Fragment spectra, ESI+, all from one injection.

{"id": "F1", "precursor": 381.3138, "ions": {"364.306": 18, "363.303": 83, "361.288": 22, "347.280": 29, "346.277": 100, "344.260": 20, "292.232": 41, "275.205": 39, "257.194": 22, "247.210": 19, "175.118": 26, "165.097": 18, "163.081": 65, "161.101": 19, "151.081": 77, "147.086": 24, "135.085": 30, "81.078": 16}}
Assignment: Tentative composition C22H41N2O3+. Much of the strong signal is not assigned to this ion. tR 317 s.

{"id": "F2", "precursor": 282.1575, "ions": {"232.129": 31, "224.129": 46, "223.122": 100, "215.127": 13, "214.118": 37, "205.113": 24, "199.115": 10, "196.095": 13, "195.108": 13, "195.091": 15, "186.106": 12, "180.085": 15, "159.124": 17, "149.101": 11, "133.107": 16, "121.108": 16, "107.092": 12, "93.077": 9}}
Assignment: Low-mass fragments fit 159.124 C6H15N4O+. Formula: undetermined. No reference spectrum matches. tR 321 s.

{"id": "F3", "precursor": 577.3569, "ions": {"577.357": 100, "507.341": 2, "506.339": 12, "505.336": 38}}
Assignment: Ion C27H54NaO11+, likely [M+Na]+ of C27H54O11; structure open. This ion alone may not settle the call. (p = 0.87). tR 326 s.

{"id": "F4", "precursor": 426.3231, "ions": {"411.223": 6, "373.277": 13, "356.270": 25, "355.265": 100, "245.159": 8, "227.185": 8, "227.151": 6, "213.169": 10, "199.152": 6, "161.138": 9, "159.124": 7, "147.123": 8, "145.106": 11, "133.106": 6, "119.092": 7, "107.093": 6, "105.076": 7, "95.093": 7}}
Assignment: [M+NH4]+ of C24H40O5; a weak lead is cholic acid, CC(CCC(=O)O)C1CCC2C3C(O)CC4CC(O)CCC4(C)C3CC(O)C12C or something close to it. (p = 0.70). tR 327 s.
Structure candidates for C24H40O5 [M+NH4]+, most likely first: 0.24 cholic acid, CC(CCC(=O)O)C1CCC2C3C(O)CC4CC(O)CCC4(C)C3CC(O)C12C; 0.04 1beta,3alpha,7alpha-Trihydroxy-5beta-cholan-24-oic Acid, CC(CCC(=O)O)C1CCC2C3C(O)CC4CC(O)CC(O)C4(C)C3CCC12C; 0.03 CC(CCC(=O)O)C1CC(O)C2C3CCC4CC(O)CCC4(C)C3C(O)CC12C; 0.03 avicholic acid, CC(CCC(=O)O)C1C(O)CC2C3C(O)CC4CC(O)CCC4(C)C3CCC21C; 0.66 none of these
Fragment ions: 355.265: C24H35O2+ loss of H9NO3; 373.277: C24H37O3+ loss of 2 H2O + NH3

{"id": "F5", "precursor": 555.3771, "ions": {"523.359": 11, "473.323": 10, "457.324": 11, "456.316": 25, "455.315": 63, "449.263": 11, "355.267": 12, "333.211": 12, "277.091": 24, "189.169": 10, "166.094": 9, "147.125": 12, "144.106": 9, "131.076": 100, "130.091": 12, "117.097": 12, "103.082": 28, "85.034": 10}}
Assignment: Tentative composition C27H55O11+. This ion alone may not settle the call. Much of the strong signal is not assigned to this ion. tR 329 s.

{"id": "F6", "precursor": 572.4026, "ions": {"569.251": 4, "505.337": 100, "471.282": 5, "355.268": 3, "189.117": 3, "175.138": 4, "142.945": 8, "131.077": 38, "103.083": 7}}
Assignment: Ion C27H58NO11+, likely [M+NH4]+ of C27H54O11; structure open. This scan alone may not settle the call. (p = 0.90). tR 329 s.
Structure candidates for C27H54O11 [M+NH4]+, most likely first: 0.19 CC(O)COC(C)COC(C)COC(C)COC(C)COC(C)COC(C)COC(C)COC(C)C(=O)O (in silico); 0.06 CC(O)COC(C)COC(C)COC(C)C(=O)OC(C)COC(C)COC(C)COC(C)COC(C)CO; 0.03 CC(O)COC(C)COC(C)COC(C)COC(C)COC(C)COC(C)COC(C)COCCC(=O)O; 0.72 none of these
Fragment ions: 471.282: C21H43O11+ loss of C6H15N; 505.337: C26H49O9+ loss of CH9NO2

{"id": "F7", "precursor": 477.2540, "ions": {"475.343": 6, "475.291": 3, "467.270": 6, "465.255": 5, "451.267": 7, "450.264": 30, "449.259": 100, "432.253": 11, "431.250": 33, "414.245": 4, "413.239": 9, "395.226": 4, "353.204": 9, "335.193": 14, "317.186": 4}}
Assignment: Neutral losses: CO to 449.259, CH2O2 to 431.250. Formula candidates: C25H38N2O5P+ (score 0.09, explains 65%). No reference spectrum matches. tR 334 s.

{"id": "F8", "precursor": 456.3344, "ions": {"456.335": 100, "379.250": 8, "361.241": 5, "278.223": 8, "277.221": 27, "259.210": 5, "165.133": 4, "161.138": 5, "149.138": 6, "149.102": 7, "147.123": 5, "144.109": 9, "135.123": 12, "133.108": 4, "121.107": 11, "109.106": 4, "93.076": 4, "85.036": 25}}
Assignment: Tentative composition C25H46NO6+. tR 335 s.

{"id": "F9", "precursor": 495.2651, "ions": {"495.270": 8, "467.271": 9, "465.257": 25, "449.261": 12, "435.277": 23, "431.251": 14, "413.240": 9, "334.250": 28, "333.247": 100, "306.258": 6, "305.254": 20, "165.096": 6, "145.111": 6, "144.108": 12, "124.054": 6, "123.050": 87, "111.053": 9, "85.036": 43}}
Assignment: Neutral losses: CH2O to 465.257, CH2O2 to 449.261, CH2O2 + H2O to 431.251. Formula: undetermined. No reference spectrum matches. tR 340 s.

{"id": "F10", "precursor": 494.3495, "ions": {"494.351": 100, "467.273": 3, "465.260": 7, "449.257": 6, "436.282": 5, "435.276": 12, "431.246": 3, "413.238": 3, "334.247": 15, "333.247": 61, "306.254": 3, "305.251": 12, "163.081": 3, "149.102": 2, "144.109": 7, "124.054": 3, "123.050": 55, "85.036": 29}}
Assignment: Tentative composition C28H48NO6+. tR 341 s.

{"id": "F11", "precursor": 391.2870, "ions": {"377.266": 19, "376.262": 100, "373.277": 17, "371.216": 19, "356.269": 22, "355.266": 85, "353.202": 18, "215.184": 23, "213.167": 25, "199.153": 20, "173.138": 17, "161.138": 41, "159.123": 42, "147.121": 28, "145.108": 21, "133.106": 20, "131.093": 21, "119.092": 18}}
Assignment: Ion C24H39O4+, likely [M+H]+ of C24H38O4; structure open. Much of the strong signal is not assigned to this ion. tR 342 s.

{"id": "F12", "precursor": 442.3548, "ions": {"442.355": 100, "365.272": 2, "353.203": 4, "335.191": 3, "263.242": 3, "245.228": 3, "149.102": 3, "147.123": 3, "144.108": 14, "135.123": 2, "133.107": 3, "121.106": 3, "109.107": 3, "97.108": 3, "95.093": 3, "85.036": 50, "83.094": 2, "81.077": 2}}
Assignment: Tentative composition C25H48NO5+. This scan alone may not settle the call. tR 343 s.

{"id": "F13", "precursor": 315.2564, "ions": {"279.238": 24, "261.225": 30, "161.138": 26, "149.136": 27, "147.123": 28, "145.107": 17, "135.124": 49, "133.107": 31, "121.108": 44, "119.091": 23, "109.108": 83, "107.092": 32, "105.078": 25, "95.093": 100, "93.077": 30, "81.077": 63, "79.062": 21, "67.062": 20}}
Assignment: Ion C18H35O4+, likely [M+H]+ of C18H34O4; structure open. Much of the strong signal is not assigned to this ion. tR 344 s.

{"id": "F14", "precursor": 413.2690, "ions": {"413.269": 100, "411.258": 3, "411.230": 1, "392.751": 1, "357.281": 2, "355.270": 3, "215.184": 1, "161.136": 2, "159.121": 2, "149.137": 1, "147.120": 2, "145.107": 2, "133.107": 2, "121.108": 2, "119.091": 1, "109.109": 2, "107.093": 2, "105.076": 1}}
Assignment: Tentative composition C24H38NaO4+. tR 350 s.

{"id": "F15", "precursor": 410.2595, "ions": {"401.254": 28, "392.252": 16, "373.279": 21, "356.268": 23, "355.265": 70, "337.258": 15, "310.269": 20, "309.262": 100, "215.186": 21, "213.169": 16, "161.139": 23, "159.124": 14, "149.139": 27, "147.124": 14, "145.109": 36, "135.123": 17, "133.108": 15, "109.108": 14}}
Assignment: Low-mass fragments fit 149.139 C5H17N4O+, 147.124 C5H15N4O+. Formula: undetermined. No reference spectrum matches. tR 350 s.

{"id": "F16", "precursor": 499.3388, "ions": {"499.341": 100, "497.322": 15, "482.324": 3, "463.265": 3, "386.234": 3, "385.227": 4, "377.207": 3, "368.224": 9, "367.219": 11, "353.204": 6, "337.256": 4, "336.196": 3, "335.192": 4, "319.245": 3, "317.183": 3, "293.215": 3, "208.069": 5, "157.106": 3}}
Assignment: Tentative composition C29H48NaO5+. This scan alone may not settle the call. tR 355 s.

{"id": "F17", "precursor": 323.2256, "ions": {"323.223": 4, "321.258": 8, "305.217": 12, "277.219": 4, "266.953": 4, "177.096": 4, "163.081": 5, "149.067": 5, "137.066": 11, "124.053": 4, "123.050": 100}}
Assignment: Tentative composition C19H31O4+. This scan alone may not settle the call. Much of the strong signal is not assigned to this ion. tR 365 s.

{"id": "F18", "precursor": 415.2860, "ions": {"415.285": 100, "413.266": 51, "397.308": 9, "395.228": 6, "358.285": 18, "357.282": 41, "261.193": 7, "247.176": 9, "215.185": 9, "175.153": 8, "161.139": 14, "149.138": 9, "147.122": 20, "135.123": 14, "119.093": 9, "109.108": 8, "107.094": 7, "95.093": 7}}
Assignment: Tentative composition C24H40NaO4+. This scan alone may not settle the call. tR 371 s.

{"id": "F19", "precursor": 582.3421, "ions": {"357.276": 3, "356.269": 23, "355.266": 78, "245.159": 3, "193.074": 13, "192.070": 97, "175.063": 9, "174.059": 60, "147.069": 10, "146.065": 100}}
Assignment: Ion formula C34H48NO7+; adduct and structure open. This scan alone may not settle the call. tR 374 s.

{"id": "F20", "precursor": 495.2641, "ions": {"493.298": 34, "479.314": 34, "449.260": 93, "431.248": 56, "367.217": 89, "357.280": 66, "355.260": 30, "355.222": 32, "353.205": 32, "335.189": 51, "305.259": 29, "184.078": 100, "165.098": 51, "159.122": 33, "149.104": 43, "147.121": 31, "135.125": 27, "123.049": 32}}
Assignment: Neutral losses: CH2O2 to 449.260, CH2O2 + H2O to 431.248. Formula: undetermined. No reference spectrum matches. tR 375 s.

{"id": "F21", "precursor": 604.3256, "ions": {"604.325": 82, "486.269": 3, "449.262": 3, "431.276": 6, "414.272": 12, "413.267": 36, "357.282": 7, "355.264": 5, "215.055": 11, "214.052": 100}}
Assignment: Tentative composition C34H47NNaO7+. (p = 0.64). tR 375 s.
Structure candidates for C34H47NO7 [M+Na]+, most likely first: 0.23 CC(CCC(=O)O)C1CCC2C3C(O)CC4CC(OC(=O)CC5C(=O)Nc6ccccc65)CCC4(C)C3CC(O)C12C (in silico); 0.77 none of these
Fragment ions: 214.052: C12H8NO3+; 413.267: C24H38NaO4+ loss of C10H9NO3; 604.325: C34H47NNaO7+ (precursor)

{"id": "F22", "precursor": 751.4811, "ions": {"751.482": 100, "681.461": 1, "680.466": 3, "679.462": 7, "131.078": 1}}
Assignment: Tentative composition C36H72NaO14+. This ion alone may not settle the call. (p = 0.65). tR 378 s.

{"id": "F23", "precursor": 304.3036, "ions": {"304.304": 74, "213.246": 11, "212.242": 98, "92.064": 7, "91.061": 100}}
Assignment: Tentative composition C21H38N+. This scan alone may not settle the call. Much of the strong signal is not assigned to this ion. tR 387 s.

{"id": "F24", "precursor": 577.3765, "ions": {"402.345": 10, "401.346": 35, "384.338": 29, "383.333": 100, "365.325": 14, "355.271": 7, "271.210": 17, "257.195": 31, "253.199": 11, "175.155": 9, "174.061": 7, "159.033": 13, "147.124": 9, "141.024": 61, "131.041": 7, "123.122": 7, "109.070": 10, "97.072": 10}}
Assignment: Ion C33H53O8+, likely [M+H]+ of C33H52O8; structure open. tR 391 s.

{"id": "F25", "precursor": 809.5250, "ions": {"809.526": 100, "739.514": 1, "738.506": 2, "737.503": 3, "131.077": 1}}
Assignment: Tentative composition C39H78NaO15+. This ion alone may not settle the call. (p = 0.74). tR 397 s.

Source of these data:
Mass spectrometer: impact
Study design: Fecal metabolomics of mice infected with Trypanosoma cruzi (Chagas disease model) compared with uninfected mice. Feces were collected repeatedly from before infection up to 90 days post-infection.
Run details: run type: pooled QC; method: LC-MS C18 positive ESI, maXis Impact
Repository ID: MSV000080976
